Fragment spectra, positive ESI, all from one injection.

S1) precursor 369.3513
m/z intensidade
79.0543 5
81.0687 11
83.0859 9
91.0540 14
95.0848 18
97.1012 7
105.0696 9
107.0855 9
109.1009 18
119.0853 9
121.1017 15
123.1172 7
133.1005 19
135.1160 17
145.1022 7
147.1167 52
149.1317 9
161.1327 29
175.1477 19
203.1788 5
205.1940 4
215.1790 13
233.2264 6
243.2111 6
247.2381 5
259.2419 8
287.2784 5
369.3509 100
Tentatively Cholesterol, CC(C)CCCC(C)C1CCC2C3CC=C4CC(O)CCC4(C)C3CCC12C (C27H46O, [M+H-H2O]+). RT 9.1 min.
Annotated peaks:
- 79.0543 C6H7+
- 81.0687 C6H9+
- 83.0859 C6H11+
- 91.0540 C7H7+
- 95.0848 C7H11+
- 97.1012 C7H13+
- 105.0696 C8H9+
- 107.0855 C8H11+
- 109.1009 C8H13+
- 119.0853 C9H11+
- 121.1017 C9H13+
- 123.1172 C9H15+
- 133.1005 C10H13+
- 135.1160 C10H15+
- 147.1167 C11H15+
- 149.1317 C11H17+
- 161.1327 C12H17+
- 175.1477 C13H19+
- 203.1788 C15H23+
- 205.1940 C15H25+
- 215.1790 C16H23+
- 233.2264 C17H29+
- 259.2419 C19H31+
- 369.3509 precursor
Candidates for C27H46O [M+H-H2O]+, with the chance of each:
- Cholesterol, CC(C)CCCC(C)C1CCC2C3CC=C4CC(O)CCC4(C)C3CCC12C, p=59%
- something else, p=41%

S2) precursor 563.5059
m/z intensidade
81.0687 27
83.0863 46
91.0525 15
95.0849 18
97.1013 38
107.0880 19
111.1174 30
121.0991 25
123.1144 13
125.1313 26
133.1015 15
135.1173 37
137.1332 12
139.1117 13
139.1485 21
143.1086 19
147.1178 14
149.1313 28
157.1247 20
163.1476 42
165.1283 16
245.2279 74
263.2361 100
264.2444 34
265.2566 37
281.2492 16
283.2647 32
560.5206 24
Best ion formula, uncertain: C36H67O4+. This scan alone may not settle the call. RT 9.4 min.

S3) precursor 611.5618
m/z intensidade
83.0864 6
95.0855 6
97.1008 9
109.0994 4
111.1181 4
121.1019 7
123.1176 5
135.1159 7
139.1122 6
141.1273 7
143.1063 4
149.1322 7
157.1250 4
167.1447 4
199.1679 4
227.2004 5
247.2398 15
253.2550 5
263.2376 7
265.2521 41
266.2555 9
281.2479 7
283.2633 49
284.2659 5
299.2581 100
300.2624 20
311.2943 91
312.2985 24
Best ion formula, uncertain: C38H75O5+. RT 9.4 min.
Annotated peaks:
- 95.0855 C7H11+
- 97.1008 C7H13+
- 135.1159 C10H15+
- 139.1122 C9H15O+
- 141.1273 C9H17O+
- 149.1322 C11H17+
- 199.1679 C12H23O2+
- 227.2004 C14H27O2+
- 265.2521 C18H33O+
- 283.2633 C18H35O2+
- 299.2581 C18H35O3+
- 311.2943 C20H39O2+

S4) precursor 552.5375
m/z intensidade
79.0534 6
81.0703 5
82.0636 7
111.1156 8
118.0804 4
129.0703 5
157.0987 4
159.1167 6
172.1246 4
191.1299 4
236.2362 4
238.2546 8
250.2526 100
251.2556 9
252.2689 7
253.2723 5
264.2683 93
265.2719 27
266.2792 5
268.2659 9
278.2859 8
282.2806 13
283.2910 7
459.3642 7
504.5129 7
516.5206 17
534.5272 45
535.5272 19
Best ion formula, uncertain: C35H70NO3+. This scan alone may not settle the call. RT 9.1 min.
Annotated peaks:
- 79.0534 C6H7+
- 81.0703 C6H9+
- 111.1156 C8H15+
- 129.0703 C10H9+
- 159.1167 C12H15+
- 236.2362 C16H30N+
- 250.2526 C17H32N+
- 252.2689 C17H34N+
- 264.2683 C18H34N+
- 504.5129 C34H66NO+ (loss of CH4O2)

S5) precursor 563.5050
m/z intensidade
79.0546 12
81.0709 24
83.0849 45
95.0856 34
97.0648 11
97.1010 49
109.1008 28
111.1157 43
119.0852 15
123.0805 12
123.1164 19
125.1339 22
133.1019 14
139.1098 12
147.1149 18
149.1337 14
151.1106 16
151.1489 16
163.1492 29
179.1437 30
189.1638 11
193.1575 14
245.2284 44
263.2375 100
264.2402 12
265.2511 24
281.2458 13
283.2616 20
The ion is C36H67O4+. RT 9.3 min.
Annotated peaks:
- 79.0546 C6H7+
- 83.0849 C6H11+
- 95.0856 C7H11+
- 97.0648 C6H9O+
- 97.1010 C7H13+
- 109.1008 C8H13+
- 111.1157 C8H15+
- 119.0852 C9H11+
- 123.0805 C8H11O+
- 123.1164 C9H15+
- 151.1106 C10H15O+
- 189.1638 C14H21+
- 193.1575 C13H21O+
- 265.2511 C18H33O+
- 281.2458 C18H33O2+
- 283.2616 C18H35O2+

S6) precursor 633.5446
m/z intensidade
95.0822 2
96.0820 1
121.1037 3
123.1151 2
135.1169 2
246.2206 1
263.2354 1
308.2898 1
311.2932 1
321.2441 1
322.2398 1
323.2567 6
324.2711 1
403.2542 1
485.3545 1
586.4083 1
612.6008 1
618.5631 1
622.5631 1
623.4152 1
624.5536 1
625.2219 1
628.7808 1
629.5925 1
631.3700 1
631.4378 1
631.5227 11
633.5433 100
Best ion formula, uncertain: C40H73O5+. RT 9.4 min.

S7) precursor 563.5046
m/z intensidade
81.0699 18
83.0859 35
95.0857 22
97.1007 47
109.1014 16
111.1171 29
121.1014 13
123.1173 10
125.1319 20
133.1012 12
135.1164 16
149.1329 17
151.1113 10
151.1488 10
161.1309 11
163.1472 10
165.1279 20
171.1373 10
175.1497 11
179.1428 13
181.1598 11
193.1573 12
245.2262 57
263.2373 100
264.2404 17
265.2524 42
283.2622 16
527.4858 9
The ion is C36H67O4+. Likely class: Fatty Acyls. RT 9.3 min.
Annotated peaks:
- 81.0699 C6H9+
- 83.0859 C6H11+
- 95.0857 C7H11+
- 97.1007 C7H13+
- 109.1014 C8H13+
- 111.1171 C8H15+
- 121.1014 C9H13+
- 123.1173 C9H15+
- 125.1319 C9H17+
- 133.1012 C10H13+
- 135.1164 C10H15+
- 151.1113 C10H15O+
- 163.1472 C12H19+
- 171.1373 C10H19O2+
- 179.1428 C12H19O+
- 193.1573 C13H21O+
- 245.2262 C18H29+
- 265.2524 C18H33O+
- 283.2622 C18H35O2+

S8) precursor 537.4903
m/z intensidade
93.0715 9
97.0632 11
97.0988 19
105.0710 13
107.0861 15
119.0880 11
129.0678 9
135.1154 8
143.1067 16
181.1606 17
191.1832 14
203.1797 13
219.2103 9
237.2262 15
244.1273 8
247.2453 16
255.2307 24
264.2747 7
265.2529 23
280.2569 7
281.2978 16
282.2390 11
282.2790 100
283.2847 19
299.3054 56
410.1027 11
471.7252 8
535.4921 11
By mass alone: 143.1067 C8H15O2+. RT 9.3 min.

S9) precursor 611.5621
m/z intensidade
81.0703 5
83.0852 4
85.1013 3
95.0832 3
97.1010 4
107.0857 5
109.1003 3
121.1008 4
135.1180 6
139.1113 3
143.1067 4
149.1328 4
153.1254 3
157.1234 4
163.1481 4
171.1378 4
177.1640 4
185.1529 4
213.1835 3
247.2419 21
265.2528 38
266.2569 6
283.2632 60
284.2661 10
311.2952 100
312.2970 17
Best ion formula, uncertain: C38H75O5+. RT 9.4 min.

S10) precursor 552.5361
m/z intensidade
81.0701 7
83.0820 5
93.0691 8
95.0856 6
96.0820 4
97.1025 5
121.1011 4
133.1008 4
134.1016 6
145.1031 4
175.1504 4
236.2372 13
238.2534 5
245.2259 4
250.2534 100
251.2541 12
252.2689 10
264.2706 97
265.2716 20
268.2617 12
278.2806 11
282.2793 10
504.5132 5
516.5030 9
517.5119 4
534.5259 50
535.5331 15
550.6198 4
Best ion formula, uncertain: C35H70NO3+. This scan alone may not settle the call. RT 9.1 min.

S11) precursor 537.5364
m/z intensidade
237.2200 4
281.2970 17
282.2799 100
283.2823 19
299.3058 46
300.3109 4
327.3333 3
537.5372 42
The ion is C34H69N2O2+. This scan alone may not settle the call. RT 9.4 min.

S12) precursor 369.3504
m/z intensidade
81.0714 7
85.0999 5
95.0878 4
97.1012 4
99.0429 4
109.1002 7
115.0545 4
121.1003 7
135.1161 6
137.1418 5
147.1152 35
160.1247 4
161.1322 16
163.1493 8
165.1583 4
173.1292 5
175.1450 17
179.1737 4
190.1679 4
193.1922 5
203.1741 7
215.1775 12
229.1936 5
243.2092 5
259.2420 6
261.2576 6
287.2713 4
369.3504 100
The ion is C27H45+. RT 9.1 min.

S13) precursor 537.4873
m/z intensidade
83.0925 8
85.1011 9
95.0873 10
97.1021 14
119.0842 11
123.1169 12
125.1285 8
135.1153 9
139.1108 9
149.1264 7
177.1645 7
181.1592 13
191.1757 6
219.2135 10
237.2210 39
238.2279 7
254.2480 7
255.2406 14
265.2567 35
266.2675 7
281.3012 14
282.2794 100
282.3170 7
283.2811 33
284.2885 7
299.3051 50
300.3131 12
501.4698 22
The ion is C34H65O4+. RT 9.3 min.

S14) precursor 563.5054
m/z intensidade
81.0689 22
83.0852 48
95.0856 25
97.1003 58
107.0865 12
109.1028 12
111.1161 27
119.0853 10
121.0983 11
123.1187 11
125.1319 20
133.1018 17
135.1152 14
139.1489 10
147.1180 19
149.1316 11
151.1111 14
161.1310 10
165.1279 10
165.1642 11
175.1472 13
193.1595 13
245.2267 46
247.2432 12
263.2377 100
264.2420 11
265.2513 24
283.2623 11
The ion is C36H67O4+. RT 9.3 min.
Annotated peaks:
- 81.0689 C6H9+
- 83.0852 C6H11+
- 95.0856 C7H11+
- 97.1003 C7H13+
- 111.1161 C8H15+
- 119.0853 C9H11+
- 125.1319 C9H17+
- 149.1316 C11H17+
- 151.1111 C10H15O+
- 161.1310 C12H17+
- 165.1642 C12H21+
- 175.1472 C13H19+
- 245.2267 C18H29+
- 265.2513 C18H33O+
- 283.2623 C18H35O2+

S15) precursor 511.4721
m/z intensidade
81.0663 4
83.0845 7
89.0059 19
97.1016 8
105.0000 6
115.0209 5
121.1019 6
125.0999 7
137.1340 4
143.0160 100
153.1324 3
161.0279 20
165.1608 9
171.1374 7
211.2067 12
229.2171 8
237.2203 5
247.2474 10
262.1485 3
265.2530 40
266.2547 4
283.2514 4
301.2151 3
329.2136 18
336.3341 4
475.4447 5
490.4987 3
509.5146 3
Best ion formula, uncertain: C32H63O4+. Some main peaks are unassigned, so the spectrum may be mixed. RT 9.3 min.

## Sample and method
Organism or sample type: Homo sapiens
Mass spectrometer: maXis
Extract: 90% ethanol
Method: RP C18 LC-MS/MS positive, maXis qTOF
Material: feces (swab extract)
Study: AMG 500 antibiotics 09222016
